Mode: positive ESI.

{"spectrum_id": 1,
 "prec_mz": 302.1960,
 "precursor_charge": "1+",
 "peak_list": {"70.0656": [9.2, "C4H8N+"],"84.0811": [8.4, "C5H10N+"],"102.0916": [8.3, "C5H12NO+"],"116.0709": [8.7, "C5H10NO2+"],"123.0443": [36.8, "C7H7O2+"],"128.0708": [10.8, "C6H10NO2+"],"139.0392": [16.3, "C7H7O3+"],"141.0528": 7.1,"145.0496": [18.6, "C6H9O4+"],"147.0448": [17.8, "C9H7O2+"],"151.0392": [74.1, "C8H7O3+"],"162.0762": [29.6, "C6H12NO4+"],"163.0398": [7.9, "C9H7O3+"],"165.0552": [11.0, "C9H9O3+"],"181.0500": 14.4,"202.1077": [86.7, "C9H16NO4+"],"203.0524": 24.8,"302.1971": [100.0, "precursor"]}}
Result: Ion formula probably C15H28NO5+. Confidence 0.56. Eluted at 0.5 min.
Possible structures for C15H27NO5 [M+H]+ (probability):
  CC1(C)CC(O)CC(C)(C)N1CCOC(=O)CCC(=O)O, p=0.22
  CC1(C)CC(O)CC(C)(C)N1CCOC(=O)CCOC=O, p=0.08
  other, p=0.70

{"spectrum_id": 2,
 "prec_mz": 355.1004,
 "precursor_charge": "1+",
 "peak_list": {"70.0655": 1.7,"84.0809": 2.1,"87.0440": [1.7, "C4H7O2+"],"98.0965": 2.3,"101.0599": [2.0, "C5H9O2+"],"185.0424": [6.7, "C6H10NaO5+"],"192.0396": [26.2, "C8H9NaO4+•"],"193.0475": [13.4, "C8H10NaO4+"],"205.0480": [11.4, "C9H10NaO4+"],"224.1027": 2.2,"255.1345": 2.1,"266.0763": [4.3, "C11H15NaO6+•"],"299.3584": 1.9,"324.0822": 2.5,"325.0894": [1.4, "C13H18NaO8+ loss of CH2O"],"337.1378": 1.7,"337.1778": 2.5,"355.1007": [100.0, "precursor"]}}
Result: Tentatively Leonuriside A, COc1cc(O)cc(OC)c1OC1OC(CO)C(O)C(O)C1O or a related isomer (C14H20O9, [M+Na]+). Likely class: Organooxygen compounds. Confidence 0.52. Eluted at 0.5 min.
Possible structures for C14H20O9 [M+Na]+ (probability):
  Leonuriside A, COc1cc(O)cc(OC)c1OC1OC(CO)C(O)C(O)C1O, p=0.31
  Koaburaside, COc1cc(OC2OC(CO)C(O)C(O)C2O)cc(OC)c1O, p=0.16
  other, p=0.53

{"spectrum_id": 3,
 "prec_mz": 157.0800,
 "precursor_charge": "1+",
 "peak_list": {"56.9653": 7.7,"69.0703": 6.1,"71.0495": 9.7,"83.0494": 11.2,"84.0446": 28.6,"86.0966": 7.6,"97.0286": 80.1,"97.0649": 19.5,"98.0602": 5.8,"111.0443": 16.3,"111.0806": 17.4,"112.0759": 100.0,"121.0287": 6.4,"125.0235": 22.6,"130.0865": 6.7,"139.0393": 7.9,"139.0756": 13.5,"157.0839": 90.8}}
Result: By mass alone: 69.0703 C5H9+. No formula scored well. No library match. Eluted at 0.5 min.

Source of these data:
Organism: Homo sapiens
MS platform: Q Exactive
This injection: material: feces; extract: 90% methanol; method: C18 RP-UHPLC Q Exactive positive; swab type: S3
Dataset: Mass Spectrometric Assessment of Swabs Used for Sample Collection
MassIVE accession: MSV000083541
